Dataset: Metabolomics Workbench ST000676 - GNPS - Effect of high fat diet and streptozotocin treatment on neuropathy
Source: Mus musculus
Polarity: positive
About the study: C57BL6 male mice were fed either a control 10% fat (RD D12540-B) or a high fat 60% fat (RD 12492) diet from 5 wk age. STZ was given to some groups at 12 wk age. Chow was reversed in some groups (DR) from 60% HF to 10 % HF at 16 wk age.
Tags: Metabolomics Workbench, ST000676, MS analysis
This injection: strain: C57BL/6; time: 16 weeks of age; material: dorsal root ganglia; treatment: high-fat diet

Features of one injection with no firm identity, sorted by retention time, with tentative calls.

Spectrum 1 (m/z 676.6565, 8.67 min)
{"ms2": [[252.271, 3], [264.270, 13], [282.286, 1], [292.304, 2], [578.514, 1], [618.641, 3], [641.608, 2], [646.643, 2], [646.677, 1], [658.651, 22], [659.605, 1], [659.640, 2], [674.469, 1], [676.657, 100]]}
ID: Mass differences fit CH2O to 646.643. Candidate ion formulas, none certain: C44H86NO3+ (44% of fragment height). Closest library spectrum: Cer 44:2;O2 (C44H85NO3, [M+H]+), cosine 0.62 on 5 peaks; too weak to name it.

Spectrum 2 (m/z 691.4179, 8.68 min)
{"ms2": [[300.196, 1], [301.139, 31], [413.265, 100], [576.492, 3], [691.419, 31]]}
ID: Ion formula probably C40H60NaO8+. Estimated probability 0.72.
Peak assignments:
  301.139 C16H22NaO4+
  691.419 C40H60NaO8+ (precursor)

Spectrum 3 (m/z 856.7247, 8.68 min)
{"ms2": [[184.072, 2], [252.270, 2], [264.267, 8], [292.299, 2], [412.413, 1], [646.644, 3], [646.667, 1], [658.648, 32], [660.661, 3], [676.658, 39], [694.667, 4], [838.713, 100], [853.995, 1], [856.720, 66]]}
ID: Tentatively the lipid HexCer 44:1;O3 (C50H97NO9, [M+H]+). Estimated probability 0.50.
Peak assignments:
  264.267 C18H34N+
  658.648 C44H84NO2+
  676.658 C44H86NO3+
  694.667 C44H88NO4+
  838.713 C50H96NO8+ (loss of H2O)
  856.720 C50H98NO9+ (precursor)

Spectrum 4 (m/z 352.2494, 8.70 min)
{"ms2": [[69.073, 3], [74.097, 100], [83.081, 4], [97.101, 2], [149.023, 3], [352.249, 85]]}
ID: Ion formula probably C20H34NO4+. This scan alone may not settle the call. Estimated probability 0.85.
Peak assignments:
  74.097 C4H12N+
  352.249 C20H34NO4+ (precursor)

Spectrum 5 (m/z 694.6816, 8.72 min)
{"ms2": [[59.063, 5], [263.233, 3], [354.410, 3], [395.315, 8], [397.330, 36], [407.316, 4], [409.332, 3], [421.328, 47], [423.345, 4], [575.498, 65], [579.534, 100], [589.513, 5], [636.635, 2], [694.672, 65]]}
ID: Reads as inorganic or metal-containing ion. This scan alone may not settle the call. Estimated probability 0.78.

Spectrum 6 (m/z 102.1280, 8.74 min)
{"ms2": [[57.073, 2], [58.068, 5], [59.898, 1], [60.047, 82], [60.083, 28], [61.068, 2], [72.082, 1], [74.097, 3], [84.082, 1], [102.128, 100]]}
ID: Ion formula probably C6H16N+.

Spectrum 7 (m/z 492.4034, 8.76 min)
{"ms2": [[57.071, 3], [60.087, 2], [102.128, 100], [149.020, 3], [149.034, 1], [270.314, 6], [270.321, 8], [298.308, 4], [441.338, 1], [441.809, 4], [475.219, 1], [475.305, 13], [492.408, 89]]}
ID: Ion formula probably C30H54NO4+. This scan alone may not settle the call. Estimated probability 0.80.
Peak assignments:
  270.314 C18H40N+
  492.408 C30H54NO4+ (precursor)

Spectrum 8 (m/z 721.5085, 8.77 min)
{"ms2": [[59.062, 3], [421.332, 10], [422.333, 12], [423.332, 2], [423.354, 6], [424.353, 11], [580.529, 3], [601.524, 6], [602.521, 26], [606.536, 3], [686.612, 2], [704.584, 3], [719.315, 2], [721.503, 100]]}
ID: Ion formula probably C44H70N2O4P+. Another ion of the same compound would help confirm this.

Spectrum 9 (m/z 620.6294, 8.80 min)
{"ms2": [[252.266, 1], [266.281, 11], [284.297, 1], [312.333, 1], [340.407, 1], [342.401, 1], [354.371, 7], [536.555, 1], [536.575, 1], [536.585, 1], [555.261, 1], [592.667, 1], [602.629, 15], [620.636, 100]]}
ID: Ion formula probably C41H80NO2+. What was isolated is the M+2 isotope of that ion.

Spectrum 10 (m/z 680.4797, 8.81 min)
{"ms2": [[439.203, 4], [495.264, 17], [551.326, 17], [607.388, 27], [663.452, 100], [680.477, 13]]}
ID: Tentatively Tris(2,4-di-tert-butylphenyl)phosphate, CC(C)(C)c1ccc(OP(=O)(Oc2ccc(C(C)(C)C)cc2C(C)(C)C)Oc2ccc(C(C)(C)C)cc2C(C)(C)C)c(C(C)(C)C)c1 (C42H63O4P, [M+NH4]+). Class: Organic phosphoric acids and derivatives. Estimated probability 0.61.
Candidates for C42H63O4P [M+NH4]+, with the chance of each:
  0.61 Tris(2,4-di-tert-butylphenyl)phosphate, CC(C)(C)c1ccc(OP(=O)(Oc2ccc(C(C)(C)C)cc2C(C)(C)C)Oc2ccc(C(C)(C)C)cc2C(C)(C)C)c(C(C)(C)C)c1
  0.04 tris(3,5-ditert-butylphenyl) phosphate, CC(C)(C)c1cc(OP(=O)(Oc2cc(C(C)(C)C)cc(C(C)(C)C)c2)Oc2cc(C(C)(C)C)cc(C(C)(C)C)c2)cc(C(C)(C)C)c1
  0.35 other
Peak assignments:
  495.264 C30H40O4P+
  551.326 C34H48O4P+
  607.388 C38H56O4P+ (loss of C4H11N)
  663.452 C42H64O4P+ (loss of NH3)
  680.477 C42H67NO4P+ (precursor)

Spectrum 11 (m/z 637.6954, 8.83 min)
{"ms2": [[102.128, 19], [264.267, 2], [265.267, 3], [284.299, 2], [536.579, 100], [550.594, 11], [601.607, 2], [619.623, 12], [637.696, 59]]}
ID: Reads as inorganic or metal-containing ion. Estimated probability 0.80.

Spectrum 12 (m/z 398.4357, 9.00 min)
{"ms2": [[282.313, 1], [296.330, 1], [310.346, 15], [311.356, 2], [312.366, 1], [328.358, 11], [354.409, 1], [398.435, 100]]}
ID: The ion is C26H56NO+. This scan alone may not settle the call. Estimated probability 0.93.
Peak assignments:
  310.346 C21H44N+ (loss of C5H12O)
  328.358 C21H46NO+ (loss of C5H10)
  354.409 C24H52N+ (loss of C2H4O)
  398.435 C26H56NO+ (precursor)

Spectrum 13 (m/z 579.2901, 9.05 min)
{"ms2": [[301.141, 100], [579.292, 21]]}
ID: The ion is C32H44NaO8+. This scan alone may not settle the call. Estimated probability 0.93.

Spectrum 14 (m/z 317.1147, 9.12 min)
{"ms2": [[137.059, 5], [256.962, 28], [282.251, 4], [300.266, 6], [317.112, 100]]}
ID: Ion formula probably C16H22KO4+. Another ion of the same compound would help confirm this.

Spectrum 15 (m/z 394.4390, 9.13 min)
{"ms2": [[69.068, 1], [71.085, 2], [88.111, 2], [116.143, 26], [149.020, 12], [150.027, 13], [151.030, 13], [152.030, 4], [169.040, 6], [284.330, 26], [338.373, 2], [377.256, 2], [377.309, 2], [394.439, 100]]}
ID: Ion formula probably C27H56N+. Another ion of the same compound would help confirm this. Estimated probability 0.63.
Peak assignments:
  71.085 C5H11+
  88.111 C5H14N+
  116.143 C7H18N+
  284.330 C19H42N+
  394.439 C27H56N+ (precursor)
